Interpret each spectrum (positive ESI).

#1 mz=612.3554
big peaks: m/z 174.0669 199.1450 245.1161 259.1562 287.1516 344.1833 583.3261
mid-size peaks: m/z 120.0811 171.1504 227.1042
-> Small ions: 120.0811 C8H10N+. Often a marker: 120.0811 (phenylalanine immonium); isomers are possible. RT = 2.9 min

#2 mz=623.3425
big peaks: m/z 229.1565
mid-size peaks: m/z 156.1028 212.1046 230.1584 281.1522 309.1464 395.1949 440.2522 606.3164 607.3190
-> Mass differences fit NH3 to 606.3164. Fragments: 606.3164 C29H44N5O9+, 395.1949 C18H27N4O6+. Ion C29H47N6O9+, likely [M+H]+ of C29H46N6O9; structure open. Estimated probability 0.80. RT = 2.9 min

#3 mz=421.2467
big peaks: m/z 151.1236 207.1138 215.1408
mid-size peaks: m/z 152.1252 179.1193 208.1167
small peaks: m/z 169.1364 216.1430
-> Fragments: 215.1408 C10H19N2O3+, 207.1138 C11H15N2O2+, 179.1193 C10H15N2O+, 151.1236 C9H15N2+. Ion C21H33N4O5+, likely [M+H]+ of C21H32N4O5; structure open. Class: Carboxylic acids and derivatives. Estimated probability 0.84. RT = 2.9 min

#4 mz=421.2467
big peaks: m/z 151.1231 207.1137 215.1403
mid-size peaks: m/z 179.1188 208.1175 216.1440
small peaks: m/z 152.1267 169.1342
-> Fragment formulas: 215.1403 C10H19N2O3+, 207.1137 C11H15N2O2+, 151.1231 C9H15N2+. Ion C21H33N4O5+, likely [M+H]+ of C21H32N4O5; structure open. Class: Carboxylic acids and derivatives. Estimated probability 0.84. RT = 2.9 min

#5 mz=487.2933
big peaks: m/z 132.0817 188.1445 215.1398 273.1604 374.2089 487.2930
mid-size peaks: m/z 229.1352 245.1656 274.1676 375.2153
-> Fragments: 273.1604 C16H21N2O2+, 245.1656 C15H21N2O+, 229.1352 C14H17N2O+, 215.1398 C10H19N2O3+, 188.1445 C13H18N+, 132.0817 C9H10N+. Ion C26H39N4O5+, likely [M+H]+ of C26H38N4O5; structure open. Estimated probability 0.76. RT = 2.9 min

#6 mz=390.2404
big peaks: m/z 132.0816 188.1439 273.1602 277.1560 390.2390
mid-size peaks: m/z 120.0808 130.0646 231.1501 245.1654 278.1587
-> Main product ions: 273.1602 C16H21N2O2+, 245.1654 C15H21N2O+, 188.1439 C13H18N+, 132.0816 C9H10N+. Best ion formula, uncertain: C21H32N3O4+. Estimated probability 0.78. RT = 3.0 min

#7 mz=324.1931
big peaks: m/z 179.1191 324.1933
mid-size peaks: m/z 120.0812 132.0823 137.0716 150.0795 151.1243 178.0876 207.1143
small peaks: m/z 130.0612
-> Main product ions: 207.1143 C11H15N2O2+, 179.1191 C10H15N2O+, 178.0876 C10H12NO2+, 151.1243 C9H15N2+, 137.0716 C7H9N2O+, 120.0812 C8H10N+. Best ion formula, uncertain: C16H26N3O4+. Estimated probability 0.77. RT = 3.0 min

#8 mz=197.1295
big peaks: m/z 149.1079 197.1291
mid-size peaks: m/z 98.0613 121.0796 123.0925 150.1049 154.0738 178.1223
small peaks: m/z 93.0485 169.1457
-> Ion C10H17N2O2+, likely [M+H]+ of C10H16N2O2; structure open. A better scan would help confirm this. Estimated probability 0.83. RT = 3.1 min

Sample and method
Study organism: Escherichia coli
MS platform: maXis 4G
Sample: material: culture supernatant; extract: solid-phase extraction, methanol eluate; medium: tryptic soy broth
Study: AMG Bloom Attack
Keywords: bacteria, cultures, bloom
